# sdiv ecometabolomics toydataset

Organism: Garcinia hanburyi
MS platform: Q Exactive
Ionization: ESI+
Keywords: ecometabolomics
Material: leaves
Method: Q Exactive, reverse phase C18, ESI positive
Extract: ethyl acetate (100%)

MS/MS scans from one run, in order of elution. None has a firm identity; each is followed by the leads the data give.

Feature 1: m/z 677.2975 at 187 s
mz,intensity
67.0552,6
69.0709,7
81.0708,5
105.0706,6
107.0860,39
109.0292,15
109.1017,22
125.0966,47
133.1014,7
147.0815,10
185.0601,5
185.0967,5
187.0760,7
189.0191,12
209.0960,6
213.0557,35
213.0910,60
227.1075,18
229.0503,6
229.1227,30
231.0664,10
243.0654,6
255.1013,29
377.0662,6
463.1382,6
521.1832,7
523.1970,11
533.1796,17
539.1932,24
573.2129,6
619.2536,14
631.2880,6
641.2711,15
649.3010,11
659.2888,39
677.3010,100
C38H45O11+; most likely C38H44O11 as [M+H]+. No structure assigned. (p = 0.70).
Annotated peaks: 67.0552 = C5H7+ | 69.0709 = C5H9+ | 81.0708 = C6H9+ | 105.0706 = C8H9+ | 107.0860 = C8H11+ | 109.0292 = C6H5O2+ | 109.1017 = C8H13+ | 125.0966 = C8H13O+ | 133.1014 = C10H13+ | 147.0815 = C10H11O+ | 185.0601 = C12H9O2+ | 185.0967 = C13H13O+ | 187.0760 = C12H11O2+ | 209.0960 = C15H13O+ | 213.0557 = C13H9O3+ | 213.0910 = C14H13O2+ | 227.1075 = C15H15O2+ | 229.0503 = C13H9O4+ | 229.1227 = C15H17O2+ | 231.0664 = C13H11O4+ | 243.0654 = C14H11O4+ | 255.1013 = C16H15O3+ | 377.0662 = C21H13O7+ | 463.1382 = C26H23O8+ | 521.1832 = C29H29O9+ | 523.1970 = C29H31O9+ | 533.1796 = C30H29O9+ | 539.1932 = C29H31O10+ | 573.2129 = C33H33O9+ | 619.2536 = C35H39O10+ | 649.3010 = C37H45O10+ | 659.2888 = C38H43O10+ | 677.3010 = C38H45O11+ precursor

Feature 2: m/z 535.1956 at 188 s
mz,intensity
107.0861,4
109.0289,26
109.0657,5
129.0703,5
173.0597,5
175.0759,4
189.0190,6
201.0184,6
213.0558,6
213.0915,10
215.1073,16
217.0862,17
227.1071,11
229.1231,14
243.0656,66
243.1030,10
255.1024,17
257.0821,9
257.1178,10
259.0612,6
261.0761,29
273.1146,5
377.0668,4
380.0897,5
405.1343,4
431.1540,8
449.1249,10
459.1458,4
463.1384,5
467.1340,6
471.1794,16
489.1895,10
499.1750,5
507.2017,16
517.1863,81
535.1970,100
C30H31O9+; most likely C30H30O9 as [M+H]+. No structure assigned. (p = 0.79).
Annotated peaks: 107.0861 = C8H11+ | 109.0289 = C6H5O2+ | 109.0657 = C7H9O+ | 129.0703 = C10H9+ | 173.0597 = C11H9O2+ | 175.0759 = C11H11O2+ | 213.0558 = C13H9O3+ | 213.0915 = C14H13O2+ | 215.1073 = C14H15O2+ | 217.0862 = C13H13O3+ | 227.1071 = C15H15O2+ | 229.1231 = C15H17O2+ | 243.0656 = C14H11O4+ | 243.1030 = C15H15O3+ | 255.1024 = C16H15O3+ | 257.0821 = C15H13O4+ | 257.1178 = C16H17O3+ | 259.0612 = C14H11O5+ | 261.0761 = C14H13O5+ | 377.0668 = C21H13O7+ | 405.1343 = C24H21O6+ | 449.1249 = C25H21O8+ | 459.1458 = C27H23O7+ | 463.1384 = C26H23O8+ | 467.1340 = C25H23O9+ | 471.1794 = C29H27O6+ | 489.1895 = C29H29O7+ | 499.1750 = C30H27O7+ | 507.2017 = C29H31O8+ | 517.1863 = C30H29O8+ | 535.1970 = C30H31O9+ precursor

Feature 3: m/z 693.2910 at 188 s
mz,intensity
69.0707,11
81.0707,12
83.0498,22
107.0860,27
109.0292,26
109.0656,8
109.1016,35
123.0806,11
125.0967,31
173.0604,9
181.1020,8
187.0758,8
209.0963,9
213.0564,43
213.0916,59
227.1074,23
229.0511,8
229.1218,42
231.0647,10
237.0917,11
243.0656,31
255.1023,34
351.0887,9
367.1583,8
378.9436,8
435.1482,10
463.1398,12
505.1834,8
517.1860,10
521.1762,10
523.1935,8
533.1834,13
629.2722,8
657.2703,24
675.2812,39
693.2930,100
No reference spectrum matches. Ranked ion formulas (unconfirmed): C38H45O12+, score 0.72. Top candidate: [M+H]+ of C38H44O12. Under C38H45O12+: assigned ions: 675.2812 C38H43O11+, 657.2703 C38H41O10+, 533.1834 C30H29O9+, 517.1860 C30H29O8+, 463.1398 C26H23O8+, 351.0887 C20H15O6+, 255.1023 C16H15O3+, 243.0656 C14H11O4+, 237.0917 C16H13O2+, 231.0647 C13H11O4+, 229.1218 C15H17O2+, 229.0511 C13H9O4+, 227.1074 C15H15O2+, 213.0916 C14H13O2+, 213.0564 C13H9O3+, 209.0963 C15H13O+, 187.0758 C12H11O2+, 181.1020 C14H13+, 173.0604 C11H9O2+, 125.0967 C8H13O+, 123.0806 C8H11O+, 109.1016 C8H13+, 109.0656 C7H9O+, 109.0292 C6H5O2+, 107.0860 C8H11+, 83.0498 C5H7O+, 81.0707 C6H9+, 69.0707 C5H9+. Mass differences fit H2O to 675.2812, 2 H2O to 657.2703.

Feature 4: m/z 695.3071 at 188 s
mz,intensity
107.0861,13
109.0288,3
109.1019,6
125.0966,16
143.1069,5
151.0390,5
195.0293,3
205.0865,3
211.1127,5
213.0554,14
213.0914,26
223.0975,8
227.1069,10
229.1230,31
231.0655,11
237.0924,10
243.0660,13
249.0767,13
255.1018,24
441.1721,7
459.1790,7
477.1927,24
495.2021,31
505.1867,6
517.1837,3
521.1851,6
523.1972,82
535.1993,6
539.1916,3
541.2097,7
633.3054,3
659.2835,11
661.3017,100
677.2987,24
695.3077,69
Tentative composition C38H47O12+. Another ion of the same compound would help confirm this. (p = 0.75).
Annotated peaks: 107.0861 = C8H11+ | 109.1019 = C8H13+ | 125.0966 = C8H13O+ | 143.1069 = C8H15O2+ | 151.0390 = C8H7O3+ | 211.1127 = C15H15O+ | 213.0554 = C13H9O3+ | 213.0914 = C14H13O2+ | 223.0975 = C12H15O4+ | 227.1069 = C15H15O2+ | 229.1230 = C15H17O2+ | 231.0655 = C13H11O4+ | 237.0924 = C16H13O2+ | 243.0660 = C14H11O4+ | 249.0767 = C13H13O5+ | 255.1018 = C16H15O3+ | 441.1721 = C28H25O5+ | 459.1790 = C28H27O6+ | 477.1927 = C28H29O7+ | 495.2021 = C28H31O8+ | 505.1867 = C29H29O8+ | 523.1972 = C29H31O9+ | 535.1993 = C30H31O9+ | 541.2097 = C29H33O10+ | 659.2835 = C38H43O10+ | 677.2987 = C38H45O11+ | 695.3077 = C38H47O12+ precursor

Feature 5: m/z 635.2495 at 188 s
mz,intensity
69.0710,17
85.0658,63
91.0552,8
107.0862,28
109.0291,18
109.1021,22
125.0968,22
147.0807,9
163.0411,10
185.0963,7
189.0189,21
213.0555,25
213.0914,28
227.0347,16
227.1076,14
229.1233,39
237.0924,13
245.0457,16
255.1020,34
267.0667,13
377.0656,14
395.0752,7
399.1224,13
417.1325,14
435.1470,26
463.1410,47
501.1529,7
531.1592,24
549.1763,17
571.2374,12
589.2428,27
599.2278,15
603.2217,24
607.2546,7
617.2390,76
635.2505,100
Tentative composition C35H39O11+. (p = 0.54).
Annotated peaks: 69.0710 = C5H9+ | 85.0658 = C5H9O+ | 91.0552 = C7H7+ | 107.0862 = C8H11+ | 109.0291 = C6H5O2+ | 109.1021 = C8H13+ | 125.0968 = C8H13O+ | 147.0807 = C10H11O+ | 185.0963 = C13H13O+ | 213.0555 = C13H9O3+ | 213.0914 = C14H13O2+ | 227.0347 = C13H7O4+ | 227.1076 = C15H15O2+ | 229.1233 = C15H17O2+ | 237.0924 = C16H13O2+ | 245.0457 = C13H9O5+ | 255.1020 = C16H15O3+ | 267.0667 = C16H11O4+ | 377.0656 = C21H13O7+ | 395.0752 = C21H15O8+ | 399.1224 = C25H19O5+ | 417.1325 = C25H21O6+ | 435.1470 = C25H23O7+ | 463.1410 = C26H23O8+ | 501.1529 = C29H25O8+ | 549.1763 = C30H29O10+ | 571.2374 = C34H35O8+ | 589.2428 = C34H37O9+ | 599.2278 = C35H35O9+ | 603.2217 = C34H35O10+ | 607.2546 = C34H39O10+ | 617.2390 = C35H37O10+ | 635.2505 = C35H39O11+ precursor

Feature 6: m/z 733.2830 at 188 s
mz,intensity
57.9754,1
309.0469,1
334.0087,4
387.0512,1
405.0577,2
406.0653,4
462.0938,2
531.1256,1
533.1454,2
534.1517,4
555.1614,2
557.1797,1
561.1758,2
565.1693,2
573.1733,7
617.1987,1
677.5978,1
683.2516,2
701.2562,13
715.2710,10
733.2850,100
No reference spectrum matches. Ranked ion formulas (unconfirmed): C33H50O16P+, score 0.52; C38H46NaO13+, score 0.26. Top candidate: [M+H]+ of C33H49O16P. Under C33H50O16P+: assigned ions: 715.2710 C33H48O15P+, 701.2562 C32H46O15P+, 683.2516 C32H44O14P+, 617.1987 C27H38O14P+, 573.1733 C25H34O13P+, 565.1693 C23H34O14P+, 561.1758 C24H34O13P+, 557.1797 C25H34O12P+, 555.1614 C25H32O12P+, 533.1454 C22H30O13P+, 531.1256 C22H28O13P+, 405.0577 C15H18O11P+. Mass differences fit H2O to 715.2710, CH4O to 701.2562.

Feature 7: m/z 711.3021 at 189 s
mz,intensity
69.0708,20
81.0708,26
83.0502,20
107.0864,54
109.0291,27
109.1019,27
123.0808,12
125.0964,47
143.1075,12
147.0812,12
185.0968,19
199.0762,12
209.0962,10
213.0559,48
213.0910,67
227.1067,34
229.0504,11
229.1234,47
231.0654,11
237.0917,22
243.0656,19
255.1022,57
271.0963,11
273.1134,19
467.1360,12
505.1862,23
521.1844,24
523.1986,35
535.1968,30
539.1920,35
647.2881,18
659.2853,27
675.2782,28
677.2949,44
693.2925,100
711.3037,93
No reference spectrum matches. Ranked ion formulas (unconfirmed): C38H47O13+, score 0.77. Top candidate: [M+H]+ of C38H46O13. Under C38H47O13+: main product ions: 693.2925 C38H45O12+, 675.2782 C38H43O11+, 647.2881 C37H43O10+, 539.1920 C29H31O10+, 535.1968 C30H31O9+, 523.1986 C29H31O9+, 521.1844 C29H29O9+, 505.1862 C29H29O8+, 467.1360 C25H23O9+, 273.1134 C16H17O4+, 271.0963 C16H15O4+, 255.1022 C16H15O3+, 243.0656 C14H11O4+, 237.0917 C16H13O2+, 231.0654 C13H11O4+, 229.1234 C15H17O2+, 229.0504 C13H9O4+, 227.1067 C15H15O2+, 213.0910 C14H13O2+, 213.0559 C13H9O3+, 209.0962 C15H13O+, 199.0762 C13H11O2+, 185.0968 C13H13O+, 147.0812 C10H11O+, 143.1075 C8H15O2+, 125.0964 C8H13O+, 123.0808 C8H11O+, 109.1019 C8H13+, 109.0291 C6H5O2+, 107.0864 C8H11+, 83.0502 C5H7O+, 81.0708 C6H9+, 69.0708 C5H9+. Mass differences fit H2O to 693.2925, CH2O2 + H2O to 647.2881.

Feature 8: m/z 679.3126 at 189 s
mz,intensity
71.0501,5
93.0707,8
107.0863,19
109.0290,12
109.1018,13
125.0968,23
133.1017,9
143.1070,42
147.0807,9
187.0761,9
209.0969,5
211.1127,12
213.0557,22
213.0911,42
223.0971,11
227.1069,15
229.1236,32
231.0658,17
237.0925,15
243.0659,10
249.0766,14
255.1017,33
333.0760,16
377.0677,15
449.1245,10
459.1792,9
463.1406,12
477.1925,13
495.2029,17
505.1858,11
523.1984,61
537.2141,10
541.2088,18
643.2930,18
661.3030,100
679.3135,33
C38H47O11+; most likely C38H46O11 as [M+H]+. No structure assigned. Class: Benzopyrans. (p = 0.83).
Possible structures for C38H46O11 [M+H]+ (probability): CC(=CCC12OC(C)(C)C3CC(C=C4C(=O)c5c(O)c6c(c(CC(O)C(C)(C)O)c5OC431)OC(C)(CC=CC(C)(C)O)C=C6)C2=O)OC=O, p=19% | something else, p=81%
Annotated peaks: 71.0501 = C4H7O+ | 93.0707 = C7H9+ | 107.0863 = C8H11+ | 109.0290 = C6H5O2+ | 109.1018 = C8H13+ | 125.0968 = C8H13O+ | 133.1017 = C10H13+ | 143.1070 = C8H15O2+ | 147.0807 = C10H11O+ | 187.0761 = C12H11O2+ | 209.0969 = C15H13O+ | 211.1127 = C15H15O+ | 213.0557 = C13H9O3+ | 213.0911 = C14H13O2+ | 223.0971 = C12H15O4+ | 227.1069 = C15H15O2+ | 229.1236 = C15H17O2+ | 231.0658 = C13H11O4+ | 237.0925 = C16H13O2+ | 243.0659 = C14H11O4+ | 249.0766 = C13H13O5+ | 255.1017 = C16H15O3+ | 333.0760 = C20H13O5+ | 377.0677 = C21H13O7+ | 449.1245 = C25H21O8+ | 459.1792 = C28H27O6+ | 463.1406 = C26H23O8+ | 477.1925 = C28H29O7+ | 495.2029 = C28H31O8+ | 505.1858 = C29H29O8+ | 523.1984 = C29H31O9+ | 537.2141 = C30H33O9+ | 541.2088 = C29H33O10+ | 643.2930 = C38H43O9+ | 661.3030 = C38H45O10+ | 679.3135 = C38H47O11+ precursor
